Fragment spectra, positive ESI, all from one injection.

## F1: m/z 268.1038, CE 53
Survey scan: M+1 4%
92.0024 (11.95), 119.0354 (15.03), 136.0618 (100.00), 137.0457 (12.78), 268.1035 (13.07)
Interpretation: Likely Adenosine, Nc1ncnc2c1ncn2C1OC(CO)C(O)C1O (C10H13N5O4, [M+H]+). Likely class: Purine nucleosides. Eluted at 3.4 min.
Ranked candidates for C10H13N5O4 [M+H]+: 84% Adenosine, Nc1ncnc2c1ncn2C1OC(CO)C(O)C1O; 16% other
Annotated peaks: 119.0354 C5H3N4+; 136.0618 C5H6N5+ protonated adenine; 137.0457 C5H5N4O+; 268.1035 C10H14N5O4+ (precursor)

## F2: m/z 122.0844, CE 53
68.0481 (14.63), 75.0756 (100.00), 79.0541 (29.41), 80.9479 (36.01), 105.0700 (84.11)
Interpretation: No annotation. The spectrum may be mixed. Eluted at 3.4 min.

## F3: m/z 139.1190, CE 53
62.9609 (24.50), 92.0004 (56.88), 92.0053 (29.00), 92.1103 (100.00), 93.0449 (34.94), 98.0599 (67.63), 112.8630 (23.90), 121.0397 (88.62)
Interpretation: No confident match or formula. Eluted at 3.9 min.

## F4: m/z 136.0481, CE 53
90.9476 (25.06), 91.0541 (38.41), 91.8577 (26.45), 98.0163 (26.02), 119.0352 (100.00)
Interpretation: The ion is C4H7N3NaO+. This ion alone may not settle the call. The spectrum may be mixed. Eluted at 4.0 min.

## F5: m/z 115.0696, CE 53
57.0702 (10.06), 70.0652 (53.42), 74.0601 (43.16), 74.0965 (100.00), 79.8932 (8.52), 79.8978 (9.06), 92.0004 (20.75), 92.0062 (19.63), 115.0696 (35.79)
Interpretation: The ion is C4H8N3O+. The selected precursor is its M+1 isotope peak. The spectrum may be mixed. Eluted at 4.1 min.

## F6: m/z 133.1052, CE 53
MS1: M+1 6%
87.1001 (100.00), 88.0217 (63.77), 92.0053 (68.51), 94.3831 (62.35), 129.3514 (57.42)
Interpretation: The ion is C6H14NO2+. The selected precursor is its M+1 isotope peak. Eluted at 4.1 min.

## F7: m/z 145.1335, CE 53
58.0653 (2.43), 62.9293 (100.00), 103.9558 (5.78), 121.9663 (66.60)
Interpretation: The ion is C7H17N2O+. This ion alone may not settle the call. Some main peaks are unassigned, so the spectrum may be mixed. The spectrum may be mixed. Eluted at 4.1 min.

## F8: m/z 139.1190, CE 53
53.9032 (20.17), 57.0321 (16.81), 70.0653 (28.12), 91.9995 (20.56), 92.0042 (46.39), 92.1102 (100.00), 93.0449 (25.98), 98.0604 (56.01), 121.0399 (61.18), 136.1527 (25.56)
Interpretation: No confident match or formula. Eluted at 4.7 min.

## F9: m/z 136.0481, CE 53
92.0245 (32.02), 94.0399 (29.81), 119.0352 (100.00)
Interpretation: The ion is C4H7N3NaO+. This ion alone may not settle the call. The spectrum may be mixed. Eluted at 4.8 min.

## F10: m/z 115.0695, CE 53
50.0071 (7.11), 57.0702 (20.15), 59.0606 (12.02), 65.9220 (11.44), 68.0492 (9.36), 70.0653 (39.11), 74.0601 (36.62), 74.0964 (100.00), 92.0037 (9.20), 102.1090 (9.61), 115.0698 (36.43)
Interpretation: The ion is C4H8N3O+. The selected precursor is its M+1 isotope peak. The spectrum may be mixed. Eluted at 4.8 min.

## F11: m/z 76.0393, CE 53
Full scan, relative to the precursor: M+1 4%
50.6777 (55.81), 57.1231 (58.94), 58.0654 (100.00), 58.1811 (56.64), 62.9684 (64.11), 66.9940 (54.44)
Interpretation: The ion is C2H6NO2+. Possibly formed in the source. Some main peaks are unassigned, so the spectrum may be mixed. Eluted at 5.1 min.

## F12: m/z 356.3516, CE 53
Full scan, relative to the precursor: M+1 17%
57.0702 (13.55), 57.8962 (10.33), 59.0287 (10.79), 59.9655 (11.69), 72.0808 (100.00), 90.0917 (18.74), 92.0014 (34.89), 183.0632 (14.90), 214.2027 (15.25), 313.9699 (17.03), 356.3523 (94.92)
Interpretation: Unassigned. Eluted at 5.1 min.

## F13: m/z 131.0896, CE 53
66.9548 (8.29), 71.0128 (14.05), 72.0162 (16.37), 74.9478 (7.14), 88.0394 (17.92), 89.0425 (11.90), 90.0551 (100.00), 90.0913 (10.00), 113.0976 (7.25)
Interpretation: C6H12NO2+; most likely C6H11NO2 as [M+H]+. No structure assigned. The selected precursor is its M+1 isotope peak. The spectrum may be mixed. Eluted at 5.3 min.

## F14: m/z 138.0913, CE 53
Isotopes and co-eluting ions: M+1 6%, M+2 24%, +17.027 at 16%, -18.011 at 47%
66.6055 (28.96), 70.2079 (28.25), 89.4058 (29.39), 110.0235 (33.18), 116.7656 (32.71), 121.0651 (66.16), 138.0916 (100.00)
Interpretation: The ion is C8H12NO+. This scan alone may not settle the call. Eluted at 5.5 min.

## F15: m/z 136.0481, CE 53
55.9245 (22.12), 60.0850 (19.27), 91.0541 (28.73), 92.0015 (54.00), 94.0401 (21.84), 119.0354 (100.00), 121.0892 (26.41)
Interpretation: The ion is C4H7N3NaO+. This ion alone may not settle the call. The spectrum may be mixed. Eluted at 5.5 min.

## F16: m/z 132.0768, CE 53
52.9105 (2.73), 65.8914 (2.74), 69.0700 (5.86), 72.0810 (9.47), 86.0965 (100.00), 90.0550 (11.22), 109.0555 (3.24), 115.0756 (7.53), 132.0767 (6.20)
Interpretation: The ion is C4H10N3O2+. Some main peaks are unassigned, so the spectrum may be mixed. The spectrum may be mixed. Eluted at 5.6 min.

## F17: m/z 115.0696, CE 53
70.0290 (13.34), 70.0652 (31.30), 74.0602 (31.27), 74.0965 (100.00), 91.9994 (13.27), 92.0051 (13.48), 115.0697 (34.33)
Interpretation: Ion formula probably C4H8N3O+. The selected precursor is its M+1 isotope peak. The spectrum may be mixed. Eluted at 5.6 min.

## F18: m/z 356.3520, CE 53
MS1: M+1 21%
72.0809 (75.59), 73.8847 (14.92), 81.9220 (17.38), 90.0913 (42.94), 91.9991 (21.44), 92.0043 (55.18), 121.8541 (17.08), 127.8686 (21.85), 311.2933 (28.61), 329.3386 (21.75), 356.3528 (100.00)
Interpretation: The ion is C22H46NO2+. This scan alone may not settle the call. Eluted at 5.6 min.

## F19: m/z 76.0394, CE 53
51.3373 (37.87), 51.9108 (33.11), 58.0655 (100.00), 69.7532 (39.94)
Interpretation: The ion is C2H6NO2+. Possibly formed in the source. Some main peaks are unassigned, so the spectrum may be mixed. Eluted at 5.9 min.

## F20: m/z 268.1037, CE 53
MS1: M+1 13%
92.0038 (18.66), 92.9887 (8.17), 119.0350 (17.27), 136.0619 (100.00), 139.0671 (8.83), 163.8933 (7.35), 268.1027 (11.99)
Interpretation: Tentatively Adenosine, Nc1ncnc2c1ncn2C1OC(CO)C(O)C1O or a related isomer (C10H13N5O4, [M+H]+). Eluted at 5.9 min.
Ranked candidates for C10H13N5O4 [M+H]+: 45% Adenosine, Nc1ncnc2c1ncn2C1OC(CO)C(O)C1O; 55% other
Annotated peaks: 136.0619 C5H6N5+; 268.1027 C10H14N5O4+ (precursor)

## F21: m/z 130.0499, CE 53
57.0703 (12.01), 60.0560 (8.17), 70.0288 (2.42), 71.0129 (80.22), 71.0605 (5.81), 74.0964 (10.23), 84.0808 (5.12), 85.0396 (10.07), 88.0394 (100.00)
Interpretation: C5H8NO3+; most likely C5H7NO3 as [M+H]+. No structure assigned. The spectrum may be mixed. Eluted at 6.0 min.
Annotated peaks: 71.0129 C3H3O2+ loss of C2H5NO; 88.0394 C3H6NO2+ loss of C2H2O

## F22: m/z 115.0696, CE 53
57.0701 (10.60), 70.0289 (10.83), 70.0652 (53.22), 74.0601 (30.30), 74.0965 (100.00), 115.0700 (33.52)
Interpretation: Ion formula probably C4H8N3O+. The selected precursor is its M+1 isotope peak. The spectrum may be mixed. Eluted at 6.0 min.

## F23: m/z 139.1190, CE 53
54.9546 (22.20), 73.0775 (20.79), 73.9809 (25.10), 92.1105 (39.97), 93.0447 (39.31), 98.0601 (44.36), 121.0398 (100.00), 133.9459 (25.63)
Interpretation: No confident match or formula. The spectrum may be mixed. Eluted at 6.2 min.

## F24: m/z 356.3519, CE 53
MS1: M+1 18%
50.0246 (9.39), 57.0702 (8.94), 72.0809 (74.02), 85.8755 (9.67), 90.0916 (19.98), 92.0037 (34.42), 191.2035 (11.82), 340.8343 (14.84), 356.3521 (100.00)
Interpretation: C22H46NO2+; most likely C22H45NO2 as [M+H]+. No structure assigned. This scan alone may not settle the call. Eluted at 6.2 min.
Ranked candidates for C22H45NO2 [M+H]+: 26% 2-(dimethylamino)ethyl octadecanoate, CCCCCCCCCCCCCCCCCC(=O)OCCN(C)C; 4% 1-(dimethylamino)ethyl octadecanoate, CCCCCCCCCCCCCCCCCC(=O)OC(C)N(C)C; 70% other
Annotated peaks: 57.0702 C4H9+; 72.0809 C4H10N+; 90.0916 C4H12NO+; 356.3521 C22H46NO2+ (precursor)

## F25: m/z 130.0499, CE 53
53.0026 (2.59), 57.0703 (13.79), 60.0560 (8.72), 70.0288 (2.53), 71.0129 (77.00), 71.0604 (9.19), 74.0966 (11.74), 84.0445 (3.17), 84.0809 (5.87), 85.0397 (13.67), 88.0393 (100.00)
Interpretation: C5H8NO3+; most likely C5H7NO3 as [M+H]+. No structure assigned. The spectrum may be mixed. Eluted at 6.3 min.
Annotated peaks: 71.0129 C3H3O2+ loss of C2H5NO; 88.0393 C3H6NO2+ loss of C2H2O

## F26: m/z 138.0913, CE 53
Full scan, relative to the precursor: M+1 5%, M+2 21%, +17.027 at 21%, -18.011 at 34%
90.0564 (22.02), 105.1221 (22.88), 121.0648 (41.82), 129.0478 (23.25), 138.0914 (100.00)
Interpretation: Ion formula probably C8H12NO+. Eluted at 6.4 min.

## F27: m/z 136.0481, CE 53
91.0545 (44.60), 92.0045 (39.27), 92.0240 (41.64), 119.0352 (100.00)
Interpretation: The ion is C4H7N3NaO+. This ion alone may not settle the call. The spectrum may be mixed. Eluted at 6.4 min.

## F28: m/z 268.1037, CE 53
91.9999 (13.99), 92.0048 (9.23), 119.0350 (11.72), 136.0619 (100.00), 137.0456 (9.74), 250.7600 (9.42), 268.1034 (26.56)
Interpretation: Likely Adenosine, Nc1ncnc2c1ncn2C1OC(CO)C(O)C1O (C10H13N5O4, [M+H]+). Eluted at 6.9 min.
Ranked candidates for C10H13N5O4 [M+H]+: 83% Adenosine, Nc1ncnc2c1ncn2C1OC(CO)C(O)C1O; 17% other
Annotated peaks: 91.9999 C4N2O+•; 136.0619 C5H6N5+ protonated adenine; 137.0456 C5H5N4O+; 268.1034 C10H14N5O4+ (precursor)

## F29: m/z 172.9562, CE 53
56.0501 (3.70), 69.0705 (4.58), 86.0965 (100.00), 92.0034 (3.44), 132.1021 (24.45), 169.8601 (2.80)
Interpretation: Not annotated. Eluted at 7.4 min.

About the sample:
MS platform: Thermo Q Exactive Orbitrap
Run type: blank
Title: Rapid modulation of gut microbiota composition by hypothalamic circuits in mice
